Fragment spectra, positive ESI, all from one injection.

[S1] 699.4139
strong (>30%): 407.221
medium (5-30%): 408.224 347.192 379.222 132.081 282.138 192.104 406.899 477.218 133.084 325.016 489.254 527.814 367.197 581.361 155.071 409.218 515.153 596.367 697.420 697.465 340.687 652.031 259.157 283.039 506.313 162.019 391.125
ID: Low-mass fragments fit 132.081 C9H10N+. Elutes at 265 s.

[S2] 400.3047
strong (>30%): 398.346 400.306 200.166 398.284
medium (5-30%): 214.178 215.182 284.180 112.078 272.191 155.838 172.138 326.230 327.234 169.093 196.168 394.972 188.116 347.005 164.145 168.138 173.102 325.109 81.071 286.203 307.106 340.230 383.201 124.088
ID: Ion formula probably C22H42NO5+. A better scan would help confirm this. Some main peaks are unassigned, so the spectrum may be mixed. Elutes at 265 s.

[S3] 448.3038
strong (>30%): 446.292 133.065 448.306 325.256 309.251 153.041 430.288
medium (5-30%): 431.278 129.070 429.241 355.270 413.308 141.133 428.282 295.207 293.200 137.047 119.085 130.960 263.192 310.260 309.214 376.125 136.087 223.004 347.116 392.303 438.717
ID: Ion formula probably C26H42NO5+. A better scan would help confirm this. Elutes at 272 s.

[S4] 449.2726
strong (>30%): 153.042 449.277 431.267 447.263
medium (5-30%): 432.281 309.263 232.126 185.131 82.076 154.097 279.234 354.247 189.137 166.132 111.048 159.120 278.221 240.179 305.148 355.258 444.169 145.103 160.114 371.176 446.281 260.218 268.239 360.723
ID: Low-mass fragments fit 160.114 C11H14N+. Elutes at 274 s.

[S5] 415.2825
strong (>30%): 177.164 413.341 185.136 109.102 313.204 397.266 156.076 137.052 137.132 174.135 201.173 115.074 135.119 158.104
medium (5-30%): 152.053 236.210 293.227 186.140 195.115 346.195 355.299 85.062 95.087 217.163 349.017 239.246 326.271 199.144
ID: Ion formula probably C24H40NaO4+. Elutes at 355 s.

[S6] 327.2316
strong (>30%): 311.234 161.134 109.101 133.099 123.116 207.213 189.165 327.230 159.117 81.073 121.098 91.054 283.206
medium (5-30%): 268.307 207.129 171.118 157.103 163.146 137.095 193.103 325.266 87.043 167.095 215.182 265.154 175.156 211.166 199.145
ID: The ion is C20H32NaO2+. This ion alone may not settle the call. Elutes at 430 s.

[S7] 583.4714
strong (>30%): 301.215 [C18H30NaO2+]
medium (5-30%): 567.500 583.468 [precursor] 144.105 81.071 [C6H9+] 86.062 160.132 549.487 223.145 187.146 145.103 262.196 115.055 [C9H7+] 200.166 97.070 173.133 [C13H17+] 273.195 159.103 [C8H15O3+] 77.059 [C3H9O2+] 302.213 105.071 [C8H9+] 123.117 [C9H15+] 258.163 171.103 [C9H15O3+] 191.089 193.123 [C12H17O2+] 569.531 581.488
ID: Ion formula probably C36H64NaO4+. Elutes at 518 s.
Structure candidates for C36H64O4 [M+Na]+, most likely first: CCCCCC=CCC=CCC=CCCCCC(=O)OC(CCCCCC)CCCCCCCCCCC(=O)O, p=0.20; something else, p=0.80

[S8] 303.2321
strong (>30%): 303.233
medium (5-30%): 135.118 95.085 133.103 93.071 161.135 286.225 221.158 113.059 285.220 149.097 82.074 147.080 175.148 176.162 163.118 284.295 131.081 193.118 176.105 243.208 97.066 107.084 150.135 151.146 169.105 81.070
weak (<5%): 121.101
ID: The ion is C20H31O2+. May be an in-source fragment. Elutes at 579 s.

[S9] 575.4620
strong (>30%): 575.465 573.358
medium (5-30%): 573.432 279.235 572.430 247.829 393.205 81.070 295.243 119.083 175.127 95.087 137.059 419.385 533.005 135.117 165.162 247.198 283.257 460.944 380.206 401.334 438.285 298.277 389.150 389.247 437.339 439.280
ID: Low-mass fragments fit 135.117 C10H15+, 81.070 C6H9+. Elutes at 592 s.

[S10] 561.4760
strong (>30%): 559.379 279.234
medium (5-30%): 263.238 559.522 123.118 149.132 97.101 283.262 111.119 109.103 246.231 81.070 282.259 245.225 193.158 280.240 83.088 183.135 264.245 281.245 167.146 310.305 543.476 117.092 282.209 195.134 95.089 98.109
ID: Low-mass fragments fit 123.118 C9H15+, 117.092 C6H13O2+, 97.101 C7H13+, 81.070 C6H9+. Elutes at 593 s.

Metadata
Organism or sample type: Homo sapiens
Instrument: maXis
Study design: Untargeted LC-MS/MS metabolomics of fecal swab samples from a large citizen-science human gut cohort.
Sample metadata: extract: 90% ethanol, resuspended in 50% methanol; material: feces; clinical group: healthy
Dataset: AmericanGut3K dataset
MassIVE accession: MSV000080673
